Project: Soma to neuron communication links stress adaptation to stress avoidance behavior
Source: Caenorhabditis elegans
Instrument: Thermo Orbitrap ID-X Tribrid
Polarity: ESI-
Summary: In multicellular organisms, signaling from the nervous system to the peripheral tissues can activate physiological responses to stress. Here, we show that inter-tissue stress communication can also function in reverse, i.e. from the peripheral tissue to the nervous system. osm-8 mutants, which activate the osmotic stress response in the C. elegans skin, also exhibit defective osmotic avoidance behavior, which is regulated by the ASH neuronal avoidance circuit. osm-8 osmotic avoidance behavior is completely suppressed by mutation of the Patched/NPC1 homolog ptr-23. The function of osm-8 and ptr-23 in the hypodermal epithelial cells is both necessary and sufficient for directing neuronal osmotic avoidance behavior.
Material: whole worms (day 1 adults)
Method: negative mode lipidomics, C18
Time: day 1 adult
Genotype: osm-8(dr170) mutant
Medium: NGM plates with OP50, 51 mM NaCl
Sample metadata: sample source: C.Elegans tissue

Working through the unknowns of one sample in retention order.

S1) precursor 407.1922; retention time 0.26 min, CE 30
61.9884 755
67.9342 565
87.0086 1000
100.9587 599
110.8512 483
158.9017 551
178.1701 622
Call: Ion formula probably C18H31O10-. This scan alone may not settle the call. Much of the strong signal is not assigned to this ion.

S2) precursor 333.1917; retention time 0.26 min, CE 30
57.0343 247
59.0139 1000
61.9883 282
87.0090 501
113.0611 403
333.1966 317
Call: Ion formula probably C16H29O7-. This scan alone may not settle the call. The spectrum may be mixed.
Annotated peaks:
  57.0343 = C3H5O-
  59.0139 = C2H3O2-
  87.0090 = C3H3O3-
  113.0611 = C6H9O2-

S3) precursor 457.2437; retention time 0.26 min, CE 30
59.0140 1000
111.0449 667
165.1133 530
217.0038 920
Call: Ion formula probably C23H37O9-. The spectrum may be mixed.
Annotated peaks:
  59.0140 = C2H3O2-
  111.0449 = C6H7O2-
  165.1133 = C7H17O4-

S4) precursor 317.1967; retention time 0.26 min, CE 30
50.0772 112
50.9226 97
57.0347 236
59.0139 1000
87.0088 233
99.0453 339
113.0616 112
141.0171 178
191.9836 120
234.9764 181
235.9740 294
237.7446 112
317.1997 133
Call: Ion formula probably C16H29O6-. The spectrum may be mixed.
Annotated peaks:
  57.0347 = C3H5O-
  59.0139 = C2H3O2-
  87.0088 = C3H3O3-
  99.0453 = C5H7O2-
  113.0616 = C6H9O2-
  317.1997 = C16H29O6- precursor

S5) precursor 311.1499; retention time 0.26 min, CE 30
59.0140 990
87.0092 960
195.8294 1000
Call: Ion formula probably C16H23O6-. The spectrum may be mixed.
Annotated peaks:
  59.0140 = C2H3O2-
  87.0092 = C3H3O3-
Structure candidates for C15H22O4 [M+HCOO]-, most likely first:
  1beta,8alpha-dihydroxygermacr-4-en-12,6-olide, C=C1CC(O)C2C(C=C(C)CCC1O)OC(=O)C2C, p=0.18
  C=C1CCC2C(C=C(C)C(O)CC1O)OC(=O)C2C, p=0.10
  none of these, p=0.72

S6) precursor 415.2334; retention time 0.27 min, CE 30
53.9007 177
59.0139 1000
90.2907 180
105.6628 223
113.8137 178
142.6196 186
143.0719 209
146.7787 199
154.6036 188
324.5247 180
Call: Ion formula probably C21H35O8-. Much of the strong signal is not assigned to this ion. The spectrum may be mixed.

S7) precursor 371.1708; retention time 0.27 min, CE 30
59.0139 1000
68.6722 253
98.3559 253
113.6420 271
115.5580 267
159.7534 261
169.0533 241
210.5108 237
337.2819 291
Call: Ion formula probably C18H27O8-. Much of the strong signal is not assigned to this ion. The spectrum may be mixed.

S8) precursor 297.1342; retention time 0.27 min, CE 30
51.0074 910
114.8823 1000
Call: Ion formula probably C15H21O6-. This scan alone may not settle the call. The spectrum may be mixed.
